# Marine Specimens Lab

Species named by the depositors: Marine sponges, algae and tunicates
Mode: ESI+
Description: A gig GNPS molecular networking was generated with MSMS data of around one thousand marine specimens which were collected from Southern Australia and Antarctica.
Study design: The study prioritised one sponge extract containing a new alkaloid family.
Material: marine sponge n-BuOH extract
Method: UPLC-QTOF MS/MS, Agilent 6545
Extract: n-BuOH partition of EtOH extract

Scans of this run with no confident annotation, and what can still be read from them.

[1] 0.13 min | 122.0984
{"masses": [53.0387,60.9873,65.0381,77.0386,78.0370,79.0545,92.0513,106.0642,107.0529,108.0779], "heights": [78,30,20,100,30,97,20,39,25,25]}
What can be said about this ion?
By mass alone: 79.0545 C6H7+, 77.0386 C6H5+, 53.0387 C4H5+.

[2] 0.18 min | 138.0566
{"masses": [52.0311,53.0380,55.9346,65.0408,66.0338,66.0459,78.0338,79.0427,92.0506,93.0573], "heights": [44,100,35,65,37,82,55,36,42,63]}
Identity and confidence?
Neutral losses: CH2O2 to 92.0506. By mass alone: 78.0338 C5H4N+, 66.0338 C4H4N+.

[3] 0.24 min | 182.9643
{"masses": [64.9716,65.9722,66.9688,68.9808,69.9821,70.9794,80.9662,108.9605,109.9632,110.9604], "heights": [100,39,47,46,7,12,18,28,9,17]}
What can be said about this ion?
Likely inorganic or metal-containing ion. Confidence 0.80.

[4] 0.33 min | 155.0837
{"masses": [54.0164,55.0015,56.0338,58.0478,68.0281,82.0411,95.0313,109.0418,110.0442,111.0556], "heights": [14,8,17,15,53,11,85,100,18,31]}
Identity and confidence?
Neutral losses: C2H6O to 109.0418. By mass alone: 111.0556 C5H7N2O+.

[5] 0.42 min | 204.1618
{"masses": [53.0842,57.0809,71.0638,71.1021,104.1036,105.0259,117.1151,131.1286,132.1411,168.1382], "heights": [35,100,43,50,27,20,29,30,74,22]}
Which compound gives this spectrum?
Unknown.

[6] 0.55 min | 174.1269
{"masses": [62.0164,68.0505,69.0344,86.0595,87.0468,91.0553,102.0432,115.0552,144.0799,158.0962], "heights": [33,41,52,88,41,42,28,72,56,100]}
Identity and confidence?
C12H16N+; most likely C12H15N as [M+H]+. No structure assigned. Some main peaks are unassigned, so the spectrum may be mixed.

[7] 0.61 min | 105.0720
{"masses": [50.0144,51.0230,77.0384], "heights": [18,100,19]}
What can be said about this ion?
Tentative formulas, best first: C5H13S+ (score 0.43, explains 49%). By mass alone: 51.0230 C4H3+.

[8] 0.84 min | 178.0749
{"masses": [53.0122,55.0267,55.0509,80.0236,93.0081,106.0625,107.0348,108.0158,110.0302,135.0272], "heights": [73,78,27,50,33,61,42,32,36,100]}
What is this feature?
Unassigned.

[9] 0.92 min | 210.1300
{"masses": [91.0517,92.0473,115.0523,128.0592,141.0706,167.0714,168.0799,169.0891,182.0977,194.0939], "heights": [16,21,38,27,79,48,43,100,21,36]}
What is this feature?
By mass alone: 141.0706 C11H9+.

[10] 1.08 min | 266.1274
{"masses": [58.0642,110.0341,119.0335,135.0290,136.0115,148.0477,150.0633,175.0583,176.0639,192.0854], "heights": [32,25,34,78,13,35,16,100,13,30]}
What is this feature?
By mass alone: 58.0642 C3H8N+.

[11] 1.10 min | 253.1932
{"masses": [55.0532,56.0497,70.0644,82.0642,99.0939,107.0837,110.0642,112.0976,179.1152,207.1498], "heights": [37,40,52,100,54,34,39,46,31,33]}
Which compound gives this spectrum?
By mass alone: 56.0497 C3H6N+, 55.0532 C4H7+.

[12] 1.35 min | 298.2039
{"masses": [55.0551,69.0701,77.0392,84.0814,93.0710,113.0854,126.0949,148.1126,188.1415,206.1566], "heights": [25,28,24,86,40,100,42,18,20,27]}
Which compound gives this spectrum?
By mass alone: 148.1126 C10H14N+, 93.0710 C7H9+, 84.0814 C5H10N+, 77.0392 C6H5+, 69.0701 C5H9+, 55.0551 C4H7+. Possible markers: 84.0814 (lysine or pipecolate immonium).

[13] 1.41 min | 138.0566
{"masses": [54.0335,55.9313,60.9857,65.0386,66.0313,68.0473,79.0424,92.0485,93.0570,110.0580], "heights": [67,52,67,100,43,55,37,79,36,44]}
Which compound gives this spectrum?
By mass alone: 65.0386 C5H5+, 54.0335 C3H4N+.

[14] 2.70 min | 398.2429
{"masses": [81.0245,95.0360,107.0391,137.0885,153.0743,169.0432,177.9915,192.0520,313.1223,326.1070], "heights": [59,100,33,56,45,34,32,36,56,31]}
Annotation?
Ion formula probably C21H33N3NaO3+. This ion alone may not settle the call.

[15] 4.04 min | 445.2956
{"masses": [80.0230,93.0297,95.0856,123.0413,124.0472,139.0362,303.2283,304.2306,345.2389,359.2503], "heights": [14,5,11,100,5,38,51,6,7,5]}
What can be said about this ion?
By mass alone: 95.0856 C7H11+, 80.0230 C3H2N3+.

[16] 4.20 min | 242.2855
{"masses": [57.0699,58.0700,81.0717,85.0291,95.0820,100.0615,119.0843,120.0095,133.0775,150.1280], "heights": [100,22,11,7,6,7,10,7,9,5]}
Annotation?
Composition C16H36N+; not identified further. This scan alone may not settle the call. Confidence 0.96.
Peak formulas, by exact mass: 57.0699 C4H9+

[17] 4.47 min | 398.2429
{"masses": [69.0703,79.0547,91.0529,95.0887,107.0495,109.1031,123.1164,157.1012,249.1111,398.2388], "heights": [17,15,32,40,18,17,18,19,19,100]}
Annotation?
By mass alone: 157.1012 C12H13+, 79.0547 C6H7+, 69.0703 C5H9+.

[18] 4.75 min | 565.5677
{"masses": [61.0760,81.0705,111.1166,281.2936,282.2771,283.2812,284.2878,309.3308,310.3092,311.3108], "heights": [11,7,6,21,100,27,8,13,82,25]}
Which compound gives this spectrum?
[M+H]+ of C36H72N2O2; a weak lead is N-[2-(hexadecanoylamino)ethyl]octadecanamide, CCCCCCCCCCCCCCCCCC(=O)NCCNC(=O)CCCCCCCCCCCCCCC or something close to it. Confidence 0.68.
Peak formulas, by exact mass: 310.3092 C20H40NO+; 282.2771 C18H36NO+; 281.2936 C18H37N2+; 111.1166 C8H15+; 81.0705 C6H9+; 61.0760 C2H9N2+
Possible structures for C36H72N2O2 [M+H]+ (probability): N-[2-(hexadecanoylamino)ethyl]octadecanamide, CCCCCCCCCCCCCCCCCC(=O)NCCNC(=O)CCCCCCCCCCCCCCC: 0.68; none of these: 0.32

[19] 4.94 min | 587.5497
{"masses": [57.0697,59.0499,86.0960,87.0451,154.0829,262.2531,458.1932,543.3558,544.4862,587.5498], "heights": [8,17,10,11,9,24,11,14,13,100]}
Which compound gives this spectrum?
Ion formula probably C36H72N2NaO2+. This ion alone may not settle the call. Confidence 0.53.
Peak formulas, by exact mass: 587.5498 C36H72N2NaO2+ (precursor); 262.2531 C18H32N+; 154.0829 C6H13NNaO2+; 87.0451 C4H7O2+; 86.0960 C5H12N+; 59.0499 C3H7O+; 57.0697 C4H9+

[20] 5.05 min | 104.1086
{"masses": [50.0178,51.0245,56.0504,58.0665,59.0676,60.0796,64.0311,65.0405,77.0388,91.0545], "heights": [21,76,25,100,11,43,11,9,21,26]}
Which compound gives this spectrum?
Neutral losses: C2H6O to 58.0665. By mass alone: 58.0665 C3H8N+.

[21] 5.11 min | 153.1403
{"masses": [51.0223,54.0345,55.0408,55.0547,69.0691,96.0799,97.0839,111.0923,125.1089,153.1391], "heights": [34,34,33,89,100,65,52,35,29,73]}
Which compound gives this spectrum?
Neutral losses: C2H4 to 125.1089. By mass alone: 111.0923 C6H11N2+, 55.0547 C4H7+, 54.0345 C3H4N+.

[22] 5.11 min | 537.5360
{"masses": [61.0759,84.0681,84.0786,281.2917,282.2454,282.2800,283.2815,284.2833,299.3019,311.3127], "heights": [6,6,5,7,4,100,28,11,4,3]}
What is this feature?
[M+H]+ of C34H68N2O2; a weak lead is N-[2-(hexadecanoylamino)ethyl]hexadecanamide, CCCCCCCCCCCCCCCC(=O)NCCNC(=O)CCCCCCCCCCCCCCC or something close to it. This scan alone may not settle the call. Confidence 0.70.
Peak formulas, by exact mass: 282.2800 C18H36NO+; 61.0759 C2H9N2+
Possible structures for C34H68N2O2 [M+H]+ (probability): N-[2-(hexadecanoylamino)ethyl]hexadecanamide, CCCCCCCCCCCCCCCC(=O)NCCNC(=O)CCCCCCCCCCCCCCC: 0.70; none of these: 0.30

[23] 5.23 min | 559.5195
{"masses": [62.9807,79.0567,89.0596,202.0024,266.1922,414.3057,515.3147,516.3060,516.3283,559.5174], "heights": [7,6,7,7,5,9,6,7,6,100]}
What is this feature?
Composition C34H68N2NaO2+; not identified further. This ion alone may not settle the call.

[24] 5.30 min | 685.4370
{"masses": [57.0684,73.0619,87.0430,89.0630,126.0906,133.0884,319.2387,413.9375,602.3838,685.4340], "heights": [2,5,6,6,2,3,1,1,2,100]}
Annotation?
Ion formula probably C42H63NaO4P+. This ion alone may not settle the call.

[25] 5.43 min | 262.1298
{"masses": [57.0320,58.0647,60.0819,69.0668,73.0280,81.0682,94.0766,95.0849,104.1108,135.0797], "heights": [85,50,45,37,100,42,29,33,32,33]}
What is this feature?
By mass alone: 73.0280 C3H5O2+, 60.0819 C3H10N+, 58.0647 C3H8N+, 57.0320 C3H5O+.

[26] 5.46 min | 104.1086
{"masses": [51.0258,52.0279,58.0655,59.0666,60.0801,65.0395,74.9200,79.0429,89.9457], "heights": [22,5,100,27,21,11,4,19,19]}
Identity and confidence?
By mass alone: 58.0655 C3H8N+.

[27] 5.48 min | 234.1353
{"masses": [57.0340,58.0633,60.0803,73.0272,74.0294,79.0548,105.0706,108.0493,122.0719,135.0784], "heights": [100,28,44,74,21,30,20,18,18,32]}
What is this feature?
By mass alone: 60.0803 C3H10N+, 57.0340 C3H5O+.

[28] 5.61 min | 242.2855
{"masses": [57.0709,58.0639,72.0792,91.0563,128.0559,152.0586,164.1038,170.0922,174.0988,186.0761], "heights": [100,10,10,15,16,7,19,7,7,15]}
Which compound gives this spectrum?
Composition C16H36N+; not identified further. Likely class: Organonitrogen compounds. This scan alone may not settle the call. Confidence 0.93.
Peak formulas, by exact mass: 72.0792 C4H10N+; 58.0639 C3H8N+; 57.0709 C4H9+

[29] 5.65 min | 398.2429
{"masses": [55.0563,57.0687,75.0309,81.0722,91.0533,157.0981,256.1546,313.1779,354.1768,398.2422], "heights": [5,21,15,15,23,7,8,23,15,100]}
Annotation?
Ion formula probably C23H32N3O3+. This scan alone may not settle the call. Confidence 0.78.
Peak formulas, by exact mass: 398.2422 C23H32N3O3+ (precursor); 313.1779 C20H25O3+ loss of C3H7N3; 157.0981 C7H13N2O2+; 91.0533 C7H7+; 57.0687 C4H9+

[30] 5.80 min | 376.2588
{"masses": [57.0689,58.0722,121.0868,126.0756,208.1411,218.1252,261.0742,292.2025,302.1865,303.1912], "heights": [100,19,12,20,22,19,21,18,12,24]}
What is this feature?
C21H34N3O3+; most likely C21H33N3O3 as [M+H]+. No structure assigned. Confidence 0.78.
Peak formulas, by exact mass: 302.1865 C17H24N3O2+ loss of C4H10O; 292.2025 C16H26N3O2+ loss of C5H8O; 121.0868 C5H13O3+; 57.0689 C4H9+
Possible structures for C21H33N3O3 [M+H]+ (probability): CC(C)(C)C(=O)Nc1cc(NC(=O)C(C)(C)C)cc(NC(=O)C(C)(C)C)c1: 0.13; none of these: 0.87

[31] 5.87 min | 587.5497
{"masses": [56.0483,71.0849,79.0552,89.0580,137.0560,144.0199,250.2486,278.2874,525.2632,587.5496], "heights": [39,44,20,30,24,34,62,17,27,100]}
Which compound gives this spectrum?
By mass alone: 79.0552 C6H7+, 71.0849 C5H11+, 56.0483 C3H6N+.

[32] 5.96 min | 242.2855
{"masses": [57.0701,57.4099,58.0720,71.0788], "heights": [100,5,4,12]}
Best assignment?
Ion formula probably C16H36N+. Confidence 0.52.
Peak formulas, by exact mass: 57.0701 C4H9+

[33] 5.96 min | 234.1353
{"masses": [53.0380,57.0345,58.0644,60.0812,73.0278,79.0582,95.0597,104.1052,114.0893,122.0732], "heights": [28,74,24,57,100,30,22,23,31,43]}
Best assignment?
By mass alone: 60.0812 C3H10N+, 58.0644 C3H8N+, 57.0345 C3H5O+.

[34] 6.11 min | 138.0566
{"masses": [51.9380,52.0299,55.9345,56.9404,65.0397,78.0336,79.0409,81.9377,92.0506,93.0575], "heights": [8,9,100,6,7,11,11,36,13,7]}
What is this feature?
Neutral losses: CH2O2 to 92.0506. By mass alone: 78.0336 C5H4N+, 65.0397 C5H5+.
